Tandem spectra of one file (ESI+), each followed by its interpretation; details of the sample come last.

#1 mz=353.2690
79.0549	24	C6H7+
81.0705	66	C6H9+
91.0547	11	C7H7+
93.0705	41	C7H9+
95.0861	61	C7H11+
105.0704	14	C8H9+
107.0860	34	C8H11+
109.1016	31	C8H13+
119.0859	13	C9H11+
121.1015	39	C9H13+
123.1172	17	C9H15+
131.0858	21	C10H11+
133.1014	15	C10H13+
135.1170	37	C10H15+
145.1013	21	C11H13+
147.1170	18	C11H15+
149.1327	31	C11H17+
159.1170	19	C12H15+
161.1326	16	C12H17+
163.1482	27	C12H19+
173.1327	27	C13H17+
177.1639	11	C13H21+
187.1481	17	C14H19+
243.2109	49	C18H27+
261.2215	100	C18H29O+ loss of C3H8O3
305.2956	14
335.2611	16
335.3084	26
What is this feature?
Tentatively the lipid MG 18:3 (C21H36O4, [M+H]+). Elutes at 8.8 min.

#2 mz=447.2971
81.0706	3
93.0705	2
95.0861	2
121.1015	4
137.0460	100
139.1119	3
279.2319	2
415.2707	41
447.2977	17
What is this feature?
Neutral losses: CH4O to 415.2707. Candidate ion formulas, none certain: C24H39N4O4+ 0.42. Elutes at 8.9 min.

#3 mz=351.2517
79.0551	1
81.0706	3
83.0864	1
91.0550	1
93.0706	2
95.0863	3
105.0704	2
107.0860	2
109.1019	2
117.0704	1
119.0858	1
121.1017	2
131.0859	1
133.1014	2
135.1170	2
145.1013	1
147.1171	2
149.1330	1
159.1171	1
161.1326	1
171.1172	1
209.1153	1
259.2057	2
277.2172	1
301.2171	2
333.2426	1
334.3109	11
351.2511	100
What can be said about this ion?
Fragments with one fitting formula: 161.1326 C12H17+, 159.1171 C12H15+, 149.1330 C11H17+, 147.1171 C11H15+, 145.1013 C11H13+, 135.1170 C10H15+, 133.1014 C10H13+, 131.0859 C10H11+, 121.1017 C9H13+, 119.0858 C9H11+, 117.0704 C9H9+, 109.1019 C8H13+, 107.0860 C8H11+, 105.0704 C8H9+, 95.0863 C7H11+, 93.0706 C7H9+, 91.0550 C7H7+, 83.0864 C6H11+, 81.0706 C6H9+, 79.0551 C6H7+. Elutes at 8.9 min.

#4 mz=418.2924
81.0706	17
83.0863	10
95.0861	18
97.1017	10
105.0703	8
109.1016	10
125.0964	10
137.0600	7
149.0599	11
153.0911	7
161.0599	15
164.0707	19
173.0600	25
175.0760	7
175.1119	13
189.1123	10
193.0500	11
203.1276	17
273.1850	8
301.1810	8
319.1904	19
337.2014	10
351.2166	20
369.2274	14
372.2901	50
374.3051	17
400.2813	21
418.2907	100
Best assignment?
Neutral losses: H2O to 400.2813. Fragments with one fitting formula: 125.0964 C8H13O+, 109.1016 C8H13+, 105.0703 C8H9+, 97.1017 C7H13+, 95.0861 C7H11+, 83.0863 C6H11+, 81.0706 C6H9+. Elutes at 8.7 min.

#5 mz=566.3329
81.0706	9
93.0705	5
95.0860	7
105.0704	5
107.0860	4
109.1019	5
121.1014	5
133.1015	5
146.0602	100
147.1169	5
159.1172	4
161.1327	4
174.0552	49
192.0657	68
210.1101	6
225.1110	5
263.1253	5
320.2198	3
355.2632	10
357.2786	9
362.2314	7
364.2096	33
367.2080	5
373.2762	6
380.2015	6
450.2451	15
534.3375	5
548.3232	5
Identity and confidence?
Fragments with one fitting formula: 109.1019 C8H13+, 105.0704 C8H9+, 95.0860 C7H11+, 93.0705 C7H9+, 81.0706 C6H9+. Elutes at 8.8 min.

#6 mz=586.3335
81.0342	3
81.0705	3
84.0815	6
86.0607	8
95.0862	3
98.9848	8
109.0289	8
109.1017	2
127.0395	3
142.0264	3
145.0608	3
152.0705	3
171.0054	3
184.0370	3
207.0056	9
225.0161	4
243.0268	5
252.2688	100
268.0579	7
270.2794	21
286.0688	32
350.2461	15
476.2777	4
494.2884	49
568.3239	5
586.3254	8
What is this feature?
Fragments with one fitting formula: 109.0289 C6H5O2+, 86.0607 C4H8NO+, 84.0815 C5H10N+. Candidate ion formulas, none certain: C26H53NO11P+ 0.43. Elutes at 8.9 min.

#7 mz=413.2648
81.0707	9	C6H9+
91.0548	3	C7H7+
93.0704	6	C7H9+
95.0862	10	C7H11+
97.1020	6	C7H13+
99.0809	3	C6H11O+
105.0704	4	C8H9+
107.0862	6	C8H11+
109.1019	7	C8H13+
119.0861	4	C9H11+
121.1015	5	C9H13+
123.1175	3	C9H15+
131.0861	4	C10H11+
133.1017	4	C10H13+
135.1168	5	C10H15+
145.0609	13
145.1010	5	C11H13+
147.1170	4	C11H15+
157.1010	5	C12H13+
159.1172	6	C12H15+
161.1327	5	C12H17+
163.1119	5	C11H15O+
271.2063	6	C19H27O+
299.2406	5
331.2271	18	C21H31O3+ loss of C3H7NaO
349.2381	13	C21H33O4+ loss of C3H5Na
395.2914	9
413.2664	100	precursor
What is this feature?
Tentatively 7alpha-hydroxy-3-oxo-5beta-cholan-24-oate, CC(CCC(=O)O)C1CCC2C3C(O)CC4CC(=O)CCC4(C)C3CCC12C or a related isomer (C24H38O4, [M+Na]+). Another ion of the same compound would help confirm this. Elutes at 8.7 min.

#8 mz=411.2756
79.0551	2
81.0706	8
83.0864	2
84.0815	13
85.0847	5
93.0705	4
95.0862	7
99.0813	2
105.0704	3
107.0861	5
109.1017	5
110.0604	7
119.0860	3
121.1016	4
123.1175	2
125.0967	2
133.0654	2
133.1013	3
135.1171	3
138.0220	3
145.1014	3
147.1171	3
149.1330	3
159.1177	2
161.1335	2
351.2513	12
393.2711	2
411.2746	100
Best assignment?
Fragments with one fitting formula: 161.1335 C12H17+, 159.1177 C12H15+, 149.1330 C11H17+, 147.1171 C11H15+, 145.1014 C11H13+, 135.1171 C10H15+, 133.1013 C10H13+, 125.0967 C8H13O+, 123.1175 C9H15+, 121.1016 C9H13+, 119.0860 C9H11+, 110.0604 C6H8NO+, 109.1017 C8H13+, 107.0861 C8H11+, 105.0704 C8H9+, 99.0813 C6H11O+, 95.0862 C7H11+, 93.0705 C7H9+, 84.0815 C5H10N+, 83.0864 C6H11+, 81.0706 C6H9+, 79.0551 C6H7+. Elutes at 8.8 min.

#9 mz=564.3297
81.0705	4
91.0548	3
93.0705	2
95.0861	4	C7H11+
105.0703	3
107.0862	3
109.1015	3
119.0856	3
121.1014	2
133.1013	3
145.1013	4
146.0603	100	C9H8NO+
159.1170	4
174.0552	51	C10H8NO2+
192.0657	81	C10H10NO3+
199.1487	3
213.1640	3
227.1436	3
239.1180	5
240.1212	5
245.1538	3
319.2422	3
335.1759	7
336.1789	13
337.2526	3
355.2634	65	C24H35O2+
421.2676	6
564.3294	20	precursor
Best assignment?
C34H46NO6+; most likely C34H45NO6 as [M+H]+. No structure assigned. A better scan would help confirm this. Elutes at 8.9 min.
Possible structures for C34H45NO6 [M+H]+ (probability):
CC(CCC(=O)O)C1CCC2C3C(=O)CC4CC(OC(=O)CC5C(=O)Nc6ccccc65)CCC4(C)C3CCC12C (in silico), p=0.10
CC(CCC(=O)O)C1CCC2C3CCC4CC(OC(=O)CC5C(=O)Nc6ccccc65)CCC4(C)C3CC(=O)C12C (in silico), p=0.03
other, p=0.87

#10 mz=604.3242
98.9847	2
214.0477	100	C10H9NNaO3+
413.2665	39	C24H38NaO4+
604.3249	95	precursor
Which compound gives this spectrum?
C34H47NNaO7+; most likely C34H47NO7 as [M+Na]+. No structure assigned. Elutes at 8.9 min.
Possible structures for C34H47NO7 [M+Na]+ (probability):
CC(CCC(=O)O)C1CCC2C3C(O)CC4CC(OC(=O)CC5C(=O)Nc6ccccc65)CCC4(C)C3CC(O)C12C (in silico), p=0.20
other, p=0.80

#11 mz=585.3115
81.0705	3
88.0400	6	C3H6NO2+
93.0705	2
95.0861	4
98.9848	4
106.0505	10	C3H8NO3+
107.0862	2
116.0347	19	C4H6NO3+
145.0610	100	C5H9N2O3+
173.0212	8	C3H10O6P+
187.0717	5	C7H11N2O4+
242.0428	2
260.0539	4
377.2800	2
395.2907	14	C22H39N2O4+
413.3018	40
585.3133	3	precursor
Identity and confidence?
Tentative composition C25H50N2O11P+. A better scan would help confirm this. Elutes at 8.8 min.
Possible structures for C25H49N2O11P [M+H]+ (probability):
CC(C)CCCCCCCCCCCC(O)CC(=O)NCC(=O)NC(COP(=O)(O)OCC(O)CO)C(=O)O (in silico), p=0.10
other, p=0.90

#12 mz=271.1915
81.0706	22	C6H9+
83.0862	12	C6H11+
91.0548	11	C7H7+
93.0704	25	C7H9+
95.0861	25	C7H11+
97.0654	9	C6H9O+
97.1018	9	C7H13+
105.0703	12	C8H9+
107.0860	11	C8H11+
109.1017	17	C8H13+
119.0859	40	C9H11+
121.1015	17	C9H13+
123.0808	17	C8H11O+
133.1014	15	C10H13+
137.0963	20	C9H13O+
147.1170	27	C11H15+
161.1324	14	C12H17+
165.1278	10	C11H17O+
175.1127	9	C12H15O+ loss of C3H12O3
175.1484	61	C13H19+ loss of C2H8O4
185.1326	26	C14H17+ loss of CH10O4
193.1589	26	C13H21O+ loss of C2H6O3
203.1432	35	C14H19O+ loss of CH8O3
221.1538	99	C14H21O2+ loss of CH6O2
229.1435	32	C12H21O4+ loss of C3H6
239.1643	10	C14H23O3+ loss of CH4O
253.1781	9
257.1749	100	C14H25O4+ loss of CH2
Best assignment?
Tentatively the lipid FA 14:2;O2 methyl ester (C15H26O4, [M+H]+). Elutes at 8.8 min.

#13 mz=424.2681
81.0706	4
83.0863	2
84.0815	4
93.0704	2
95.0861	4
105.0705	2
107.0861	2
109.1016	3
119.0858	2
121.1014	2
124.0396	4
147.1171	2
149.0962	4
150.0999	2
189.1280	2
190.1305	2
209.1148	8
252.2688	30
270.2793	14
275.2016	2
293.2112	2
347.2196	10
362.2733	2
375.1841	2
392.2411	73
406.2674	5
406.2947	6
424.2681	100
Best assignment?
Fragments with one fitting formula: 124.0396 C6H6NO2+, 84.0815 C5H10N+, 81.0706 C6H9+. Elutes at 8.9 min.

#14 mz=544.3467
81.0707	9	C6H9+
83.0863	7	C6H11+
93.0705	8	C7H9+
95.0861	32	C7H11+
97.1019	13	C7H13+
107.0860	11	C8H11+
109.1017	17	C8H13+
112.1125	26	C7H14N+
125.0963	16	C8H13O+
135.0809	7	C9H11O+
137.0963	19	C9H13O+
141.0912	11	C8H13O2+
154.1228	24	C9H16NO+
155.1069	11	C9H15O2+
159.1019	13	C8H15O3+
169.0864	17	C9H13O3+
170.1177	44	C9H16NO2+
172.1333	43	C9H18NO2+
177.0547	11	C10H9O3+
264.1961	20	C16H26NO2+
282.2066	30	C16H28NO3+
324.2172	100	C18H30NO4+
340.2124	30	C18H30NO5+
342.2278	94	C18H32NO5+
358.2223	21	C18H32NO6+
396.2392	9	C21H34NO6+
410.2534	18	C22H36NO6+
428.2643	21	C22H38NO7+
Best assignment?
C28H50NO9+; most likely C28H49NO9 as [M+H]+. No structure assigned. Elutes at 8.8 min.

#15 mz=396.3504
81.0706	3	C6H9+
85.0292	4	C4H5O2+
88.1128	8	C5H14N+
93.0706	3	C7H9+
95.0862	2	C7H11+
97.1017	4	C7H13+
107.0861	3	C8H11+
109.1015	2	C8H13+
125.0964	7	C8H13O+
140.1435	2	C9H18N+
142.1228	6	C8H16NO+
170.1906	2	C11H24N+
196.1337	2	C11H18NO2+
196.2063	18	C13H26N+
198.1855	2	C12H24NO+
203.1280	4
228.1597	2	C12H22NO3+
256.2273	10	C15H30NO2+
277.2162	3
282.2426	2	C17H32NO2+
284.2225	2	C16H30NO3+
308.2581	2	C19H34NO2+ loss of C5H12O
355.2178	2
360.2905	7
373.2259	3
378.2997	7
378.3379	14	C24H44NO2+ loss of H2O
396.3482	100	precursor
Annotation?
Tentative composition C24H46NO3+. Elutes at 8.7 min.

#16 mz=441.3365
81.0705	46	C6H9+
93.0705	30	C7H9+
95.0861	76	C7H11+
98.9847	47
107.0860	42	C8H11+
109.1017	58	C8H13+
119.0859	32	C9H11+
121.1015	57	C9H13+
123.1172	29	C9H15+
133.1015	32	C10H13+
135.1171	38	C10H15+
145.1014	29	C11H13+
147.1169	35	C11H15+
149.0963	78	C10H13O+
149.1327	37	C11H17+
155.0105	100
159.1171	36	C12H15+
161.1327	41	C12H17+
173.1327	34	C13H17+
175.1484	33	C13H19+
177.1639	37	C13H21+
187.1483	36	C14H19+
189.1641	33	C14H21+
201.1640	34	C15H21+
203.1797	28	C15H23+
395.3316	30	C28H43O+ loss of CH2O2
423.3263	58	C29H43O2+ loss of H2O
441.3382	64	precursor
What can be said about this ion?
Ion formula C29H45O3+; adduct and structure open. A better scan would help confirm this. Elutes at 8.9 min.

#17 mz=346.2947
81.0706	14	C6H9+
83.0862	6	C6H11+
91.0550	3
93.0704	4	C7H9+
95.0861	18	C7H11+
97.1019	2
105.0704	3
107.0859	3
109.1016	50	C8H13+
119.0859	11	C9H11+
121.1016	4	C9H13+
123.1171	3
133.1014	4	C10H13+
135.1171	4
137.0964	7	C9H13O+
137.1326	5	C10H17+
147.1173	2
155.1068	47	C9H15O2+
161.1326	20	C12H17+
173.1175	100	C9H17O3+
179.1433	23	C12H19O+
187.1331	63	C10H19O3+
211.1696	10
243.2114	2
261.2210	3
279.2319	5	C18H31O2+ loss of CH9NO2
293.2473	6	C19H33O2+ loss of 2 H2O + NH3
302.2845	8
Best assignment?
Tentatively the lipid FA 19:1;O2 (C19H36O4, [M+NH4]+). Elutes at 8.9 min.

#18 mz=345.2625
79.0550	9	C6H7+
81.0706	19	C6H9+
83.0863	12	C6H11+
93.0706	15	C7H9+
95.0861	20	C7H11+
97.1018	9	C7H13+
107.0861	16	C8H11+
109.1016	18	C8H13+
119.0862	8	C9H11+
121.1015	34	C9H13+
125.0963	7	C8H13O+
129.0701	8	C10H9+
130.0654	100
132.0810	9
133.1013	11	C10H13+
135.1171	32	C10H15+
147.1169	9	C11H15+
149.1328	11	C11H17+
151.1121	9	C10H15O+
156.0810	93
161.1327	7	C12H17+
174.0916	46
191.1180	26
241.1948	8	C18H25+
259.2060	11	C18H27O+ loss of CH10O4
277.2163	96	C18H29O2+ loss of CH8O3
309.2426	44	C19H33O3+ loss of 2 H2O
327.2425	18
Annotation?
Tentative composition C19H37O5+. Elutes at 8.8 min.

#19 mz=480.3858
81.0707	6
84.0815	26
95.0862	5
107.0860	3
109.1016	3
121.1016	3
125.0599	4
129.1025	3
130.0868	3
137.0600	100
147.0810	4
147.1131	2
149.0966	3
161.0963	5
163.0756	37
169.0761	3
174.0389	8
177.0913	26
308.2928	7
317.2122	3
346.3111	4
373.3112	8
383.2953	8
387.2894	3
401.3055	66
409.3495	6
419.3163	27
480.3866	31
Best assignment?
Fragments with one fitting formula: 95.0862 C7H11+, 84.0815 C5H10N+, 81.0707 C6H9+. Elutes at 8.8 min.

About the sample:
Organism: Mus musculus
Instrument: Q Exactive
Study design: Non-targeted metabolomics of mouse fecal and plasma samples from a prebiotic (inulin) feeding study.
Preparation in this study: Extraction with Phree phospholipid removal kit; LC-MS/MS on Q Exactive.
Run details: treatment: inulin prebiotic; extract: Phree phospholipid removal kit; material: feces
Dataset: Plasma and Fecal Samples
Keywords: metabolomics, plasma
